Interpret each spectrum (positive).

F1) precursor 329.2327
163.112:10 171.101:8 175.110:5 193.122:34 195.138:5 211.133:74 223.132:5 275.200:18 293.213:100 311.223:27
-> Neutral losses: H2O to 311.223, 2 H2O to 293.213, 3 H2O to 275.200. Fragment formulas: 311.223 C18H31O4+, 293.213 C18H29O3+, 275.200 C18H27O2+, 211.133 C12H19O3+. Ion C18H33O5+, likely [M+H]+ of C18H32O5; structure open. tR 17.1 min.

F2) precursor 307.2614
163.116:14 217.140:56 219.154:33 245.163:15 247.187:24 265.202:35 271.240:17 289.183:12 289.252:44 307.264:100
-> Neutral losses: H2O to 289.252, 2 H2O to 271.240. Main product ions: 289.252 C20H33O+, 271.240 C20H31+. Ion formula probably C20H35O2+. tR 17.1 min.

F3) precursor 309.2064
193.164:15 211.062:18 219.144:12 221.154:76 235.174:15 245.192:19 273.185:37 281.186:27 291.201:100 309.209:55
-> Neutral losses: 2 H2O to 273.185, CH2O2 + H2O to 245.192. Assigned ions: 273.185 C18H25O2+, 245.192 C17H25O+, 221.154 C14H21O2+. Ion formula probably C18H29O4+. tR 17.2 min.

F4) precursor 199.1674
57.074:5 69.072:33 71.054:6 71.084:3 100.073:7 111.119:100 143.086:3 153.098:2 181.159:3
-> Main product ions: 111.119 C8H15+, 69.072 C5H9+. Ion C12H23O2+, likely [M+H]+ of C12H22O2; structure open. tR 17.3 min.
Chance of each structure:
  1-Octen-3-yl butyrate, C=CC(CCCCC)OC(=O)CCC as [M+H]+, p=0.07
  CC(C)C(=O)OCC(C)(C)C(O)C(C)C as [M+H-H2O]+, p=0.04
  not listed, p=0.89

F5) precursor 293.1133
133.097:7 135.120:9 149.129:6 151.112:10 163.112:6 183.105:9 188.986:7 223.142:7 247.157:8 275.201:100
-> Ion formula probably C14H22KO4+. This ion alone may not settle the call. tR 17.3 min.

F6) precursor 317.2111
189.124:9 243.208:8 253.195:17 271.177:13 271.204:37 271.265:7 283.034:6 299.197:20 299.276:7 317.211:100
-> Neutral losses: CH2O2 to 271.204, CH2O2 + H2O to 253.195. Assigned ions: 271.204 C19H27O+, 253.195 C19H25+. Ion C20H29O3+, likely [M+H]+ of C20H28O3; structure open. tR 17.3 min.

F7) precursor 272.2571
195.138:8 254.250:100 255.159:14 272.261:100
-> Ion formula probably C16H34NO2+. tR 17.3 min.
Chance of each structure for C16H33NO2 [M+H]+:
  3-dehydrohexadecasphinganine, CCCCCCCCCCCCCC(=O)C(N)CO, p=0.14
  not listed, p=0.86

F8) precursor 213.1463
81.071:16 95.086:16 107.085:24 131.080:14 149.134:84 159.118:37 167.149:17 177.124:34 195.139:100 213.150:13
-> Neutral losses: 2 H2O to 177.124. Ion C12H21O3+, likely [M+H]+ of C12H20O3; structure open. tR 17.3 min.

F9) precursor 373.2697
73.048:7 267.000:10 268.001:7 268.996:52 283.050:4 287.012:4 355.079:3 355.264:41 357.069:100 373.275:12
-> Ion formula probably C24H37O3+. Some main peaks are unassigned, so the spectrum may be mixed. tR 17.4 min.

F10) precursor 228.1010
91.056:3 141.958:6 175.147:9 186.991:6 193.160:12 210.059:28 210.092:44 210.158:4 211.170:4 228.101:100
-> Neutral losses: H2O to 210.092. Fragments: 210.092 C14H12NO+, 91.056 C7H7+. Ion formula probably C14H14NO2+. tR 17.5 min.

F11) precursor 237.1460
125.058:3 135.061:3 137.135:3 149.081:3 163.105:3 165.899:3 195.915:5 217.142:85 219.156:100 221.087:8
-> Ion formula probably C12H22NaO3+. This ion alone may not settle the call. Some main peaks are unassigned, so the spectrum may be mixed. tR 17.5 min.

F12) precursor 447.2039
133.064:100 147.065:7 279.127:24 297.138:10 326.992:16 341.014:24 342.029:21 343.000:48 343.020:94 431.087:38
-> Ion formula probably C24H31O8+. This scan alone may not settle the call. Some main peaks are unassigned, so the spectrum may be mixed. tR 17.5 min.

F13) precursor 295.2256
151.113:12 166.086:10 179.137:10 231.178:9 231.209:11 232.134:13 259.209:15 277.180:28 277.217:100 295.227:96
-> Neutral losses: H2O to 277.217, CH2O2 + H2O to 231.209. Ion C18H31O3+, likely [M+H]+ of C18H30O3; structure open. tR 17.7 min.

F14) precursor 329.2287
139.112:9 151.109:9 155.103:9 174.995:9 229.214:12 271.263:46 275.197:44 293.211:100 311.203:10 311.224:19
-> Neutral losses: 2 H2O to 293.211, 3 H2O to 275.197. Ion formula probably C18H33O5+. This scan alone may not settle the call. tR 17.7 min.
Chance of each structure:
  Phloionic acid, O=C(O)CCCCCCCC(O)C(O)CCCCCCCC(=O)O as [M+H-H2O]+, p=0.22
  Aspicilin, CC1CCCCCCCCCCC(O)C(O)C(O)C=CC(=O)O1 as [M+H]+, p=0.08
  not listed, p=0.70

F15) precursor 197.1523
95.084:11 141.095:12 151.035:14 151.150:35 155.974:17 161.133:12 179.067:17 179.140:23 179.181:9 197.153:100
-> Neutral losses: 2 H2O to 161.133. Main product ions: 161.133 C12H17+, 151.150 C11H19+, 95.084 C7H11+. Ion formula probably C12H21O2+. tR 17.8 min.

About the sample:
Organism or sample type: Aspergillus sydowii
MS platform: TripleTOF 5600
Preparation in this study: Cell-free supernatant lyophilized, extracted with cold acetone, resuspended in water:acetonitrile 95:5. Phenyl-Hexyl nanoLC, TripleTOF 5600+ ESI positive, data-dependent acquisition.
Treatment: 5.13 M NaCl
Method: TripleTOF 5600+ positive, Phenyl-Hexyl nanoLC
Time: 4 days
Material: culture supernatant
Strain: EXF-12860
Project: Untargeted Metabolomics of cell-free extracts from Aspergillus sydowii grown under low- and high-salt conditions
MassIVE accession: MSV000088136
